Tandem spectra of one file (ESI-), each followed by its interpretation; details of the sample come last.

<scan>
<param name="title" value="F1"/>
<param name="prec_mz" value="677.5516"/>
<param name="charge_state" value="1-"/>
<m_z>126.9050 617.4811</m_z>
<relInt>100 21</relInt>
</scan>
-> Reads as inorganic or metal-containing ion. A better scan would help confirm this. (p = 0.78). It comes off at 10.6 min.

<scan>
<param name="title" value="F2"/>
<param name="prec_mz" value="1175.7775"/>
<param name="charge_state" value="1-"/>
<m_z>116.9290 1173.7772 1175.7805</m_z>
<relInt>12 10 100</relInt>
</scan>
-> Tentative composition C66H112O15P-. A better scan would help confirm this. It comes off at 10.7 min.

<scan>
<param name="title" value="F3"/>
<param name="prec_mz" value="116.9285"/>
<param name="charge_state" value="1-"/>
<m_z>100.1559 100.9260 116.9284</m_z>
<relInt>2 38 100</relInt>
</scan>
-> Reads as inorganic or metal-containing ion. A better scan would help confirm this. (p = 0.77). It comes off at 10.6 min.

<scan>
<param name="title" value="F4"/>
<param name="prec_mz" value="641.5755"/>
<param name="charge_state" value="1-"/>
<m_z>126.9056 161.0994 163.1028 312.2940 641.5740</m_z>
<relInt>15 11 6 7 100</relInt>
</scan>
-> Tentative composition C39H77O6-. A better scan would help confirm this. It comes off at 10.6 min.

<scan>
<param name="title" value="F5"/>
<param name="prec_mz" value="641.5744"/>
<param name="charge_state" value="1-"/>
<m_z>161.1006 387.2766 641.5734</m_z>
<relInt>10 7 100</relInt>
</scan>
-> Tentative composition C39H77O6-. A better scan would help confirm this. It comes off at 10.7 min.

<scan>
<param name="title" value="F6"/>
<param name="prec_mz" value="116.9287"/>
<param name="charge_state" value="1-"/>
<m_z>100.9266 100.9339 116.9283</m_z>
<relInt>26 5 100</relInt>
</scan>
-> Reads as inorganic or metal-containing ion. A better scan would help confirm this. (p = 0.78). It comes off at 10.5 min.

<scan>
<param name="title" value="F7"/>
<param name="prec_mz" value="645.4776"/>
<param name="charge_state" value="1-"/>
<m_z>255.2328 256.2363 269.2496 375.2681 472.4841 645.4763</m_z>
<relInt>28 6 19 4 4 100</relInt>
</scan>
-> Tentative composition C36H69O7S-. A better scan would help confirm this. (p = 0.70). It comes off at 10.5 min.
Peak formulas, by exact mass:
255.2328 = C16H31O2-
269.2496 = C17H33O2-
645.4763 = C36H69O7S- precursor

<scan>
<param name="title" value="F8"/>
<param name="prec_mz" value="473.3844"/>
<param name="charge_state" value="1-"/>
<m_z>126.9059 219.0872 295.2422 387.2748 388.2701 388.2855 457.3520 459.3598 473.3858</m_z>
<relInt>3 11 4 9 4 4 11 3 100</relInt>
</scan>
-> The ion is C27H53O6-. A better scan would help confirm this. (p = 0.92). It comes off at 10.6 min.
Peak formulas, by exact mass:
219.0872 = C9H15O6-
387.2748 = C21H39O6- (C6H14 lost)
457.3520 = C26H49O6- (CH4 lost)
473.3858 = C27H53O6- precursor

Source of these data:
Source: Asparagopsis taxiformis
Acquired on: Bruker timsTOF
Study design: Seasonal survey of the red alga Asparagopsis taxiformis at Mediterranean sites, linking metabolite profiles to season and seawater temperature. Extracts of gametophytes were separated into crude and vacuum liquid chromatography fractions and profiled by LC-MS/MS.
Extract: crude extract
Sampling year: 2022
Material: gametophyte thalli
Time: Fall
Run details: temp: 26
Dataset: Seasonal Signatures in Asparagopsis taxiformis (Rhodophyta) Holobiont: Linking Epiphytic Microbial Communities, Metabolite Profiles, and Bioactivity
